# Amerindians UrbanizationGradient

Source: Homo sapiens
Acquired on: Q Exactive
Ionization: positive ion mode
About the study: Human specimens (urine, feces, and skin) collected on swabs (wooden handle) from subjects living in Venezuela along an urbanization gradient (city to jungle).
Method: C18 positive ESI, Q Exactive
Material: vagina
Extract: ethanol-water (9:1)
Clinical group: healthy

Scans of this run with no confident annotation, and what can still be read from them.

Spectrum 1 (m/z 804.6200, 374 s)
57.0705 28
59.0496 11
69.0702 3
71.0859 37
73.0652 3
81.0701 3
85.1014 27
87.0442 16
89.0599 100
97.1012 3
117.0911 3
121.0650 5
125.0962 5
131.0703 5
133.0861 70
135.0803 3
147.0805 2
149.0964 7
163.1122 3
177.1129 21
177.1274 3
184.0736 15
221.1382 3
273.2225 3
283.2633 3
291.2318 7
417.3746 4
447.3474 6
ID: Low-mass fragments fit 133.0861 C6H13O3+, 89.0599 C4H9O2+, 71.0859 C5H11+. Often a marker: 133.0861 (polyethylene glycol unit), 89.0599 (polyethylene glycol unit); isomers are possible.

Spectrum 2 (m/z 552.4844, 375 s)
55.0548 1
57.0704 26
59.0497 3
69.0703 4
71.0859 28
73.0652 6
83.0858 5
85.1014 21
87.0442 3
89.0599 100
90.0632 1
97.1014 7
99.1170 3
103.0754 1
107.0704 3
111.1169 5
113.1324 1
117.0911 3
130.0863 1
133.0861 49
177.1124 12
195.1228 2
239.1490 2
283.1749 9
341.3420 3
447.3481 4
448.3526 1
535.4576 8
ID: Assigned ions: 283.1749 C12H27O7+, 85.1014 C6H13+, 71.0859 C5H11+, 57.0704 C4H9+. [M+NH4]+ of C30H62O7; a weak lead is CCCCCCCCCCCCCCCCCCOCCOCCOCCOCCOCCOCCO or something close to it. Class: Organooxygen compounds. (p = 0.67).
Possible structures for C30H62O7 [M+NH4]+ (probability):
  CCCCCCCCCCCCCCCCCCOCCOCCOCCOCCOCCOCCO: 0.67
  not listed: 0.33

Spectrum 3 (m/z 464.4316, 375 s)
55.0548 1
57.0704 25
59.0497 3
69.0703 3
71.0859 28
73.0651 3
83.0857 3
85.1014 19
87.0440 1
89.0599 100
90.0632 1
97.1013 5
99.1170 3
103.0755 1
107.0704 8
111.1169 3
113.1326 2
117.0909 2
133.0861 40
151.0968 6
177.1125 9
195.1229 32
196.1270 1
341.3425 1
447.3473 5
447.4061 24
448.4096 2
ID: Losses from the precursor: NH3 to 447.4061. [M+NH4]+ of C26H54O5; a weak lead is 2-[2-[2-(2-octadecoxyethoxy)ethoxy]ethoxy]ethanol, CCCCCCCCCCCCCCCCCCOCCOCCOCCOCCO or something close to it. Class: Organooxygen compounds. (p = 0.68).
Possible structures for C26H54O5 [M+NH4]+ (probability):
  2-[2-[2-(2-octadecoxyethoxy)ethoxy]ethoxy]ethanol, CCCCCCCCCCCCCCCCCCOCCOCCOCCOCCO: 0.68
  not listed: 0.32

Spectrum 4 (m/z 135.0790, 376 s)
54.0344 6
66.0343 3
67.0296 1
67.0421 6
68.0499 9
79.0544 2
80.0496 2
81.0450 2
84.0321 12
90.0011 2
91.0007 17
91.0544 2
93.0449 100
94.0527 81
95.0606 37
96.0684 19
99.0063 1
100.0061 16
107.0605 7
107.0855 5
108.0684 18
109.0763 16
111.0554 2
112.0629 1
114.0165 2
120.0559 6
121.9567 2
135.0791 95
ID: Losses from the precursor: HCN to 108.0684. Low-mass fragments fit 95.0606 C5H7N2+, 93.0449 C5H5N2+, 68.0499 C4H6N+.

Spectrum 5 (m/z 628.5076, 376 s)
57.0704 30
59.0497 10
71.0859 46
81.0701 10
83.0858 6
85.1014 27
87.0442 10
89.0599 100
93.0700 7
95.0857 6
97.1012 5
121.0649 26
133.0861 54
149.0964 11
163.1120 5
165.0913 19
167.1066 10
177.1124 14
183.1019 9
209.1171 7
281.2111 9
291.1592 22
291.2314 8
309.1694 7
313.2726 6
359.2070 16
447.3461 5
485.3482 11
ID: Low-mass fragments fit 133.0861 C6H13O3+, 89.0599 C4H9O2+, 71.0859 C5H11+. Often a marker: 133.0861 (polyethylene glycol unit), 89.0599 (polyethylene glycol unit); isomers are possible.

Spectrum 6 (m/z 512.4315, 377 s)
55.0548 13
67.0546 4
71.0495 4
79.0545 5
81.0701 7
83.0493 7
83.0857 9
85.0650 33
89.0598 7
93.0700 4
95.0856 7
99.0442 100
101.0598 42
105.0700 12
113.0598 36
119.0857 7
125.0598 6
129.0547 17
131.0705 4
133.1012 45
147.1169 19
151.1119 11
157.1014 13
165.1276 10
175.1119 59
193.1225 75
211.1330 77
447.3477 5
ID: Likely formula C30H54O5 ([M+NH4]+, ion C30H58NO5+). (p = 0.78)

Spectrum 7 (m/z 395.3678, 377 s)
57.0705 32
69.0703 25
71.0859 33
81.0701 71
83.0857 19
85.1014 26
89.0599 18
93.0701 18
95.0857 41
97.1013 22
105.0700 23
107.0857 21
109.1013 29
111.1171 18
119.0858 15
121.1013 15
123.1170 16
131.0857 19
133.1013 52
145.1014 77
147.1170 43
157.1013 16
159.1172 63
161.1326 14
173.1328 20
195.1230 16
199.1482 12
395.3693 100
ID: Fragment formulas: 159.1172 C12H15+, 145.1014 C11H13+, 133.1013 C10H13+, 81.0701 C6H9+. Likely formula C29H50O2 ([M+H-2H2O]+, ion C29H47+). Class: Steroids and steroid derivatives. (p = 0.86)

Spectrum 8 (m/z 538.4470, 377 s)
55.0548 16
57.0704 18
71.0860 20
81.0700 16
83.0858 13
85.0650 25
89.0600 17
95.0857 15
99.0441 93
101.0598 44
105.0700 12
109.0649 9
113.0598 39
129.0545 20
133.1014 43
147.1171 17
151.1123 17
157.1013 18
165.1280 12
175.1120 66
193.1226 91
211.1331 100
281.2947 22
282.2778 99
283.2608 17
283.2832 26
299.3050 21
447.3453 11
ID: Best ion formula, uncertain: C32H60NO5+. This scan alone may not settle the call. (p = 0.84)

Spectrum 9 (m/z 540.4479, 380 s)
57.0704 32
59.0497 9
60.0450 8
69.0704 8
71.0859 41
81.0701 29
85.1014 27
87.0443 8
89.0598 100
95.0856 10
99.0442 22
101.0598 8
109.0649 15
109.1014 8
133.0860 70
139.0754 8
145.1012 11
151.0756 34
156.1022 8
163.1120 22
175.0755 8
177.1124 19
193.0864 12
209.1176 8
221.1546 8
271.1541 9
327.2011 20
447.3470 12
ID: Likely formula C28H58O8 ([M+NH4]+, ion C28H62NO8+). (p = 0.75).
Possible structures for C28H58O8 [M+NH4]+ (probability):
  CCCCCCCCCCCCCCOCCOCCOCCOCCOCCOCCOCCO: 0.43
  CCCCCCCCCCOCCOCCOCCOCCOCCOCCOCCOCCCC: 0.08
  not listed: 0.49

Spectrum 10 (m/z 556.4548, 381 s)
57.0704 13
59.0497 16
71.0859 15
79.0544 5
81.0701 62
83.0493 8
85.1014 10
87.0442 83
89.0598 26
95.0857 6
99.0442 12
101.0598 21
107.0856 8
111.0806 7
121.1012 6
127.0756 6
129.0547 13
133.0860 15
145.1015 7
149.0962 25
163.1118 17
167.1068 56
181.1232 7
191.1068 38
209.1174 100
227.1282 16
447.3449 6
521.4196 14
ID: Losses from the precursor: H2O + NH3 to 521.4196. Likely formula C32H58O6 ([M+NH4]+, ion C32H62NO6+). (p = 0.85)

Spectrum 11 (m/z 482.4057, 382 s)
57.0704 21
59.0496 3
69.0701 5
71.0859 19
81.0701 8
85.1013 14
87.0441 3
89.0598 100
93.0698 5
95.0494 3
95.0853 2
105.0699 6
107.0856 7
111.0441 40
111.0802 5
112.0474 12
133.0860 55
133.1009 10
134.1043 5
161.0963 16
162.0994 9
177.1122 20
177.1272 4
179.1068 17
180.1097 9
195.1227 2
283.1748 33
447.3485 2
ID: Likely formula C25H52O7 ([M+NH4]+, ion C25H56NO7+). (p = 0.79).
Possible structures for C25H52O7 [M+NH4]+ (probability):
  CCCCCCCCCCCCCOCCOCCOCCOCCOCCOCCO: 0.13
  CCCCCCCCCCCC(C)OCCOCCOCCOCCOCCOCCO (in silico): 0.07
  not listed: 0.80

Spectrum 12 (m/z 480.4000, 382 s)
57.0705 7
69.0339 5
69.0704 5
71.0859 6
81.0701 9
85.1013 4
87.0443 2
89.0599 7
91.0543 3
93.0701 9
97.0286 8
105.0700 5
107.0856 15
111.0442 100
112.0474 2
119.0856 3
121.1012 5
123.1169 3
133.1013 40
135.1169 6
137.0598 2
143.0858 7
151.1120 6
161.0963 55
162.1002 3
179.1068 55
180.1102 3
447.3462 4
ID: Low-mass fragments fit 133.1013 C10H13+, 111.0442 C6H7O2+, 107.0856 C8H11+.

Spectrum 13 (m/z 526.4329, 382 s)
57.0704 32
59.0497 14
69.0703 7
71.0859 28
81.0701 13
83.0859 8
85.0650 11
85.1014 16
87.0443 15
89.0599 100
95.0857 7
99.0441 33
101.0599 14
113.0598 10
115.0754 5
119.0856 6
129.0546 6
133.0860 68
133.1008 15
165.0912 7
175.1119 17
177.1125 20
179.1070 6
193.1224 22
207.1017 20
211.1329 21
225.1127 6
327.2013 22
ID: Likely formula C27H56O8 ([M+NH4]+, ion C27H60NO8+). Class: Organooxygen compounds. This scan alone may not settle the call. (p = 0.86).
Possible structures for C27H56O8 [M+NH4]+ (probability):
  CCCCCCCCCCCCCOCCOCCOCCOCCOCCOCCOCCO: 0.15
  CCCCCCCCCCCC(C)OCCOCCOCCOCCOCCOCCOCCO (in silico): 0.08
  not listed: 0.77

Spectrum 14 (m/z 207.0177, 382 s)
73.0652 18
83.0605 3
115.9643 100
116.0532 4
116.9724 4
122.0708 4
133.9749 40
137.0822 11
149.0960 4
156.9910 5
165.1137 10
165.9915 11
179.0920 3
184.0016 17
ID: Reads as inorganic or metal-containing ion. This scan alone may not settle the call. (p = 0.78)

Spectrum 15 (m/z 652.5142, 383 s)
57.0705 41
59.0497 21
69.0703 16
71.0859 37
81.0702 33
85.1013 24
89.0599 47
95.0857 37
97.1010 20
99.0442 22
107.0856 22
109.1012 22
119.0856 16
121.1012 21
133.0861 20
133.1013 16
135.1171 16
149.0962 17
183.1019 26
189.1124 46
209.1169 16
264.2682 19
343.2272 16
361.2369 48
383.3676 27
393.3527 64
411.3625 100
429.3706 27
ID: Best ion formula, uncertain: C38H70NO7+. This scan alone may not settle the call. (p = 0.70)

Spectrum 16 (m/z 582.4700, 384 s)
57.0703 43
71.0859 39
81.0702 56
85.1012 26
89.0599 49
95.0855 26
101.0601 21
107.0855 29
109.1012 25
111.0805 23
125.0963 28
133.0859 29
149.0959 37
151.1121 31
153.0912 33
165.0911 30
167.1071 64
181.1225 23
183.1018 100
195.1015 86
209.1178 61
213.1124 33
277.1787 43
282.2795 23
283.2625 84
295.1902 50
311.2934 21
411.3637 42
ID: Best ion formula, uncertain: C32H65NNaO6+. Another ion of the same compound would help confirm this. (p = 0.61)

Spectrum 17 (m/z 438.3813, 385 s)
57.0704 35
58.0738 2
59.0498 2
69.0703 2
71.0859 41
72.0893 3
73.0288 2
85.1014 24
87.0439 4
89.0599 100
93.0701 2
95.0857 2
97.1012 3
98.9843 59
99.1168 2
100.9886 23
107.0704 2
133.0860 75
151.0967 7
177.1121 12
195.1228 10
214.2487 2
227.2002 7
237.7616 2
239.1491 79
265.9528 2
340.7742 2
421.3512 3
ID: Likely formula C23H48O6 ([M+NH4]+, ion C23H52NO6+). Class: Organooxygen compounds. This scan alone may not settle the call. (p = 0.90).
Possible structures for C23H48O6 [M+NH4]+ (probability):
  2-[2-[2-[2-(2-tridecoxyethoxy)ethoxy]ethoxy]ethoxy]ethanol, CCCCCCCCCCCCCOCCOCCOCCOCCOCCO: 0.29
  not listed: 0.71

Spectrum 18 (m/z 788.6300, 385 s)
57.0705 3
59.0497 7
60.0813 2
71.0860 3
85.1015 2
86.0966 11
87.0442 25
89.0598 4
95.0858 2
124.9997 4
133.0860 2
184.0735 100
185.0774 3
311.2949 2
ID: Low-mass fragments fit 87.0442 C4H7O2+, 86.0966 C5H12N+, 59.0497 C3H7O+.

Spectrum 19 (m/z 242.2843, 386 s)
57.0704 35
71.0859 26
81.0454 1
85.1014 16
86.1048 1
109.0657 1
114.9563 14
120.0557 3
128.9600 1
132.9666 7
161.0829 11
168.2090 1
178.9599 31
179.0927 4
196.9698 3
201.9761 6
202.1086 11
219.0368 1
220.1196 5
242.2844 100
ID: The ion is C16H36N+.
